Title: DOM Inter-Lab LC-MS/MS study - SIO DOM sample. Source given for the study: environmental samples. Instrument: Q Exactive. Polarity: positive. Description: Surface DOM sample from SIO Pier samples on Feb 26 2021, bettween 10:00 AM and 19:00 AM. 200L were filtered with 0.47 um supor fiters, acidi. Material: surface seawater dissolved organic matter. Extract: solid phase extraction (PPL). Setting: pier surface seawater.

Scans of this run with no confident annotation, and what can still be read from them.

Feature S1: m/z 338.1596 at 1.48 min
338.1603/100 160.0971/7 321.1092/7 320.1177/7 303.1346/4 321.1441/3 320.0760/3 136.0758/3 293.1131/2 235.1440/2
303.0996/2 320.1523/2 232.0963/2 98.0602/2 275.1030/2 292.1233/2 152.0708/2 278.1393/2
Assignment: Ion C17H24NO6+, likely [M+H]+ of C17H23NO6; structure open.

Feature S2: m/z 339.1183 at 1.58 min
339.1181/100(precursor) 321.1082/61(C15H17N2O6+ (H2O lost)) 321.1454/24 303.0971/17(C15H15N2O5+ (2 H2O lost)) 293.1128/15(C14H17N2O5+ (CH2O2 lost)) 322.0893/14 275.1020/13(C14H15N2O4+ (CH2O2 + H2O lost)) 322.1387/12 277.1184/11(C14H17N2O4+ (CH2O3 lost)) 232.0962/7(C13H14NO3+)
304.0822/6(C15H14NO6+ (H2O + NH3 lost)) 276.0879/6 303.1330/5 259.1074/5(C14H15N2O3+ (CH4O4 lost)) 279.0970/5(C13H15N2O5+ (C2H4O2 lost)) 152.0702/5(C8H10NO2+) 295.1685/5 278.1027/5(C14H16NO5+ (CH3NO2 lost))
Assignment: Ion C15H19N2O7+, likely [M+H]+ of C15H18N2O7; structure open.

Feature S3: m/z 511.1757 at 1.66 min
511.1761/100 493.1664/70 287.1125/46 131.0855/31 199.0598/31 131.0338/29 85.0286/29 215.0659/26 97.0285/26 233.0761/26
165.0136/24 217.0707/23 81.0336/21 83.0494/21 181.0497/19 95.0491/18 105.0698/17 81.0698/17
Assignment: Losses from the precursor: H2O to 493.1664. Ranked ion formulas (unconfirmed): C19H31N2O14+ (95% of fragment height); C21H36O10PS+ (100% of fragment height). If C19H31N2O14+: peaks explained: 493.1664 C19H29N2O13+, 287.1125 C13H19O7+, 233.0761 C8H13N2O6+, 217.0707 C9H13O6+, 215.0659 C8H11N2O5+, 199.0598 C9H11O5+, 181.0497 C9H9O4+, 165.0136 C3H5N2O6+, 131.0855 C10H11+, 131.0338 C5H7O4+, 105.0698 C8H9+, 97.0285 C5H5O2+, 95.0491 C6H7O+, 85.0286 C4H5O2+, 83.0494 C5H7O+, 81.0698 C6H9+, 81.0336 C5H5O+. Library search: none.

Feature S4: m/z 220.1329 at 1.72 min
220.1330/100(precursor) 90.0549/12(C3H8NO2+) 170.0811/12 202.1065/5 174.1273/5(C12H16N+ (CH2O2 lost)) 128.0705/5(C6H10NO2+ (C7H8 lost)) 111.0440/5(C6H7O2+) 202.1228/5(C13H16NO+ (H2O lost)) 184.0965/4 126.0548/4(C6H8NO2+ (C7H10 lost))
83.0492/3(C5H7O+) 188.0917/3 185.0814/3 167.0700/2 124.0755/2(C7H10NO+ (C6H8O lost)) 84.0444/2(C4H6NO+) 116.0342/2 110.0600/2(C6H8NO+)
Assignment: Ion C13H18NO2+, likely [M+H]+ of C13H17NO2; structure open.

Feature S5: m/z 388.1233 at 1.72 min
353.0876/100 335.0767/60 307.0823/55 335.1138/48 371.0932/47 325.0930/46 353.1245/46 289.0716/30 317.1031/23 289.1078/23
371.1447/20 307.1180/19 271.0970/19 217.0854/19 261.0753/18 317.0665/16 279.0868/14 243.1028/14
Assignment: Ion C16H22NO10+, likely [M+NH4]+ of C16H18O10; structure open.

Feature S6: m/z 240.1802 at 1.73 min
103.0389/100(C4H7O3+) 195.1227/54(C8H19O5+ (C2H7N lost)) 89.0597/21(C4H9O2+) 222.0759/15 177.0755/13 133.0859/12 165.0756/10 173.0806/10 121.0494/9(C4H9O4+) 127.0391/7
99.0441/7(C5H7O2+) 194.0807/7 222.1481/7 159.0653/7 223.0806/5 222.1124/4 87.0441/4(C4H7O2+) 100.0752/4
Assignment: Ion C10H26NO5+, likely [M+NH4]+ of C10H22O5; structure open.

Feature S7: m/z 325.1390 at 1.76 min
325.1400/100(precursor) 307.1289/33(C15H19N2O5+ (H2O lost)) 307.0926/13 308.1151/12 289.1174/11(C15H17N2O4+ (2 H2O lost)) 279.1337/8(C14H19N2O4+ (CH2O2 lost)) 261.1231/5(C14H17N2O3+ (CH2O2 + H2O lost)) 263.1371/5 308.0766/5 265.1175/5(C13H17N2O4+ (C2H4O2 lost))
262.1051/5 290.1014/4(C15H16NO5+ (H2O + NH3 lost)) 279.0972/4(C13H15N2O5+ (C2H6O lost)) 263.1038/4 110.0600/4(C6H8NO+) 280.1209/4 289.0804/3 307.1674/3
Assignment: Ion C15H21N2O6+, likely [M+H]+ of C15H20N2O6; structure open.

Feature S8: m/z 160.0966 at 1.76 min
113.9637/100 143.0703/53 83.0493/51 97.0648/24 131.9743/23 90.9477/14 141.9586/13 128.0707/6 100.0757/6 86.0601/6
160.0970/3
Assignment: Ion C7H14NO3+, likely [M+NH4]+ of C7H10O3; structure open.

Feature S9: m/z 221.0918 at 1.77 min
175.0865/100(C10H11N2O+ (CH2O2 lost)) 221.0924/43(precursor) 158.0600/30(C10H8NO+ (CH5NO2 lost)) 130.0651/15(C9H8N+ (C2H5NO3 lost)) 203.0814/10(C11H11N2O2+ (H2O lost)) 157.0760/7(C10H9N2+ (CH2O2 + H2O lost)) 132.0443/6(C8H6NO+ (C3H7NO2 lost)) 204.0651/3
Assignment: Tentatively Oxindolylalanine, NC(CC1C(=O)Nc2ccccc21)C(=O)O (C11H12N2O3, [M+H]+).
Ranked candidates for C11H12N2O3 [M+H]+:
Oxindolylalanine, NC(CC1C(=O)Nc2ccccc21)C(=O)O, p=0.64
O=C(O)C1CC2c3ccccc3NOC2N1, p=0.04
2-(3-amino-2-oxo-3,4-dihydro-1H-quinolin-4-yl)acetic acid, NC1C(=O)Nc2ccccc2C1CC(=O)O, p=0.04
O=C(O)C1CC2(O)c3ccccc3NC2N1, p=0.03
something else, p=0.25

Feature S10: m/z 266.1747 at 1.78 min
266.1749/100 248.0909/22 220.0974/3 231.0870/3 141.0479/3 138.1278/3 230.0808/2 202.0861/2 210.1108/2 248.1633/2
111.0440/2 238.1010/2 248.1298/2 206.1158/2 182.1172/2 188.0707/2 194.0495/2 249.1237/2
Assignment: Losses from the precursor: H2O to 248.1633. By mass alone: 138.1278 C9H16N+, 111.0440 C6H7O2+. No confident formula. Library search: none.

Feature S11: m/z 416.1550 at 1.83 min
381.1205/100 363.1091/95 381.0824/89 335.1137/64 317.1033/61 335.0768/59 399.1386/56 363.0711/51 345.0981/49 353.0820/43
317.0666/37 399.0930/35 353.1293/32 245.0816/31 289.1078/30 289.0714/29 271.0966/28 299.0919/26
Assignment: Ion C18H26NO10+, likely [M+NH4]+ of C18H22O10; structure open.

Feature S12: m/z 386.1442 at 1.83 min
351.1101/100 369.1223/67 333.0982/62 305.1026/54(C16H17O6+ (CH7NO3 lost)) 351.0713/42 386.1404/39(precursor) 287.0919/37(C16H15O5+ (CH9NO4 lost)) 305.0657/28(C15H13O7+ (C2H11NO2 lost)) 241.0838/27 323.1150/27
141.0182/27(C6H5O4+) 155.0342/26(C7H7O4+) 369.0821/26 111.0442/25(C6H7O2+) 99.0442/23(C5H7O2+) 259.0966/20(C15H15O4+) 315.0864/20(C17H15O6+ (H9NO3 lost)) 85.0287/19(C4H5O2+)
Assignment: Ion C17H24NO9+, likely [M+NH4]+ of C17H20O9; structure open.

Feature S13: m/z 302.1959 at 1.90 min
302.1973/100(precursor) 202.1073/81(C9H16NO4+) 162.0760/20(C6H12NO4+) 145.0495/15(C6H9O4+ from *CCOC(=O)CCC(=O)O) 285.0958/6 284.1200/6 267.0861/6 242.1382/5(C12H20NO4+ (C3H8O lost)) 85.0649/4(C5H9O+) 203.0815/4
221.0810/4 123.1166/4(C9H15+) 249.0752/4 239.0904/3 84.0811/3 174.0759/3
Assignment: Likely CC1(C)CC(O)CC(C)(C)N1CCOC(=O)CCC(=O)O (C15H27NO5, [M+H]+).
Ranked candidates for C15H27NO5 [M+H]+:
CC1(C)CC(O)CC(C)(C)N1CCOC(=O)CCC(=O)O, p=0.70
something else, p=0.30

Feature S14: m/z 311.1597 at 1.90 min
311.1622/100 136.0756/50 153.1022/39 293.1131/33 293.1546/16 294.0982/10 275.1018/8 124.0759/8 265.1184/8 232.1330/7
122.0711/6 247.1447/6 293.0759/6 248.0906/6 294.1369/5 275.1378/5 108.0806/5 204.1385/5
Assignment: Losses from the precursor: 2 H2O to 275.1378, C2H6O to 265.1184, CH2O2 + H2O to 247.1447, C8H13NO5 to 108.0806. By mass alone: 153.1022 C8H13N2O+, 136.0756 C8H10NO+, 124.0759 C7H10NO+, 122.0711 C6H8N3+, 108.0806 C7H10N+. Commonly read as 136.0756 (tyrosine immonium), though other structures fit. No confident formula. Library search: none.

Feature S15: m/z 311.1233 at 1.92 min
311.1252/100(precursor) 136.0757/71(C8H10NO+) 153.1022/56(C8H13N2O+) 293.1142/48 293.1560/23 294.0959/17 265.1189/13(C13H17N2O4+ (CH2O2 lost)) 275.1027/11(C14H15N2O4+ (2 H2O lost)) 124.0758/10(C7H10NO+) 294.1413/9
293.0779/9 275.1365/9 247.1084/8(C13H15N2O3+ (CH2O2 + H2O lost)) 232.1323/8 248.0911/8(C13H14NO4+ (CH5NO2 lost)) 249.1238/8(C13H17N2O3+ (CH2O3 lost)) 251.1036/8 276.0874/8(C14H14NO5+ (H2O + NH3 lost))
Assignment: Ion C14H19N2O6+, likely [M+H]+ of C14H18N2O6; structure open.

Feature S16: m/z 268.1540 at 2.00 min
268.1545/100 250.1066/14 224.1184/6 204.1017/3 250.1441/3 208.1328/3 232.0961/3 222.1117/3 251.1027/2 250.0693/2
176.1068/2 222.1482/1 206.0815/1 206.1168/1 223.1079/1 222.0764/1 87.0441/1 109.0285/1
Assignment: The ion is C14H22NO4+.

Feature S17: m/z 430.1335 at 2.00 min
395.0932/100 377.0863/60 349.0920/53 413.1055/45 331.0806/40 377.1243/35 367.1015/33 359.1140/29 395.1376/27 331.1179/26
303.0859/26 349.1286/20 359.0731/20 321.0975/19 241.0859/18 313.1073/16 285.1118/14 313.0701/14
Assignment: Ion C18H24NO11+, likely [M+NH4]+ of C18H20O11; structure open.

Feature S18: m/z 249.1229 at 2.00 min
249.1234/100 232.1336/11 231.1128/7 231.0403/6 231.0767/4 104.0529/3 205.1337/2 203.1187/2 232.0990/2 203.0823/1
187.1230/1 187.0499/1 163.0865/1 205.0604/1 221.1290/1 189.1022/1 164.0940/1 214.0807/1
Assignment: The ion is C13H17N2O3+.

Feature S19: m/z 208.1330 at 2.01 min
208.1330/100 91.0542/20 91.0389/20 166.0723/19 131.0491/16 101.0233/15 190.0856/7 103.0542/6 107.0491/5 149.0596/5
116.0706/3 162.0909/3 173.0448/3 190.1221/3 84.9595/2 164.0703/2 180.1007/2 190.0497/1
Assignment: The ion is C12H18NO2+.

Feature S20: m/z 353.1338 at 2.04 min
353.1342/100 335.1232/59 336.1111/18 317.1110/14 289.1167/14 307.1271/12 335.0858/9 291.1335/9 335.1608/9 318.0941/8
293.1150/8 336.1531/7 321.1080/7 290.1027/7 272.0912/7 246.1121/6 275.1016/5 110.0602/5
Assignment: The ion is C16H21N2O7+.

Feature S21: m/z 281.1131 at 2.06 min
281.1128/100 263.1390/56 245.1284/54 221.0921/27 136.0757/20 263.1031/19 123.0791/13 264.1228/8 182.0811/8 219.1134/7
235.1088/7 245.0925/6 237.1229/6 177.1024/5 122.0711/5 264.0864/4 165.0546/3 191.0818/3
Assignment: Tentative composition C13H17N2O5+. This spectrum alone may not be enough to confirm it.

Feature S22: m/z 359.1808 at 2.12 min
359.1819/100(precursor) 227.1389/17(C11H19N2O3+) 271.1287/13(C12H19N2O5+ (C4H8O2 lost)) 300.1680/9(C14H24N2O5+•) 344.1575/5(C15H24N2O7+•) 186.0998/4 129.1022/4(C6H13N2O+) 324.1114/2 84.0809/2(C5H10N+) 342.1207/2
200.1159/1 296.1147/1 245.1291/1(C14H17N2O2+) 251.1392/1(C13H19N2O3+) 306.1008/1 185.0921/1(C8H13N2O3+) 199.1071/1(C9H15N2O3+) 230.0895/1
Assignment: Ion C16H27N2O7+, likely [M+H]+ of C16H26N2O7; structure open.

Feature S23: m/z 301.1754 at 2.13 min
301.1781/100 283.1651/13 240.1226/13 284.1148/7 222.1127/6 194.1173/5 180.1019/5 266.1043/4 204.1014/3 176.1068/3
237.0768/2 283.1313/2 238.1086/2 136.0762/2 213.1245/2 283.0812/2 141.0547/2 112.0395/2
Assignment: Losses from the precursor: H2O to 283.1651. By mass alone: 141.0547 C7H9O3+, 112.0395 C5H6NO2+. No confident formula. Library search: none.

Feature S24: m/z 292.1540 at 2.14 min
292.1547/100(precursor) 274.1439/16(C16H20NO3+ (H2O lost)) 96.0808/6(C6H10N+) 239.0914/3 274.1108/3 257.1015/3 275.1064/2 257.0669/2 228.1380/2(C15H18NO+ (CH2O2 + H2O lost)) 193.0857/2(C11H13O3+ (C5H9NO lost))
221.0784/2 256.1339/1(C16H18NO2+ (2 H2O lost)) 95.0494/1(C6H7O+) 246.1108/1 246.1494/1(C15H20NO2+ (CH2O2 lost)) 211.0594/1 211.0949/1 179.0701/1(C10H11O3+)
Assignment: Ion C16H22NO4+, likely [M+H]+ of C16H21NO4; structure open.
Ranked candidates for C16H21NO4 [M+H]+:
O=C1CC2CC3C(=O)C4(O)N5CCCC13C4(C2)C(O)CC5, p=0.10
something else, p=0.90

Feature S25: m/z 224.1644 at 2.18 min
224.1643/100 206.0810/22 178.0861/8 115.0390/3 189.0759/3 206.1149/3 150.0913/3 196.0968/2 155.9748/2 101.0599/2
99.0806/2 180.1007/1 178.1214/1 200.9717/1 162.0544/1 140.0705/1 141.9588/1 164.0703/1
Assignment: Tentative composition C13H22NO2+.
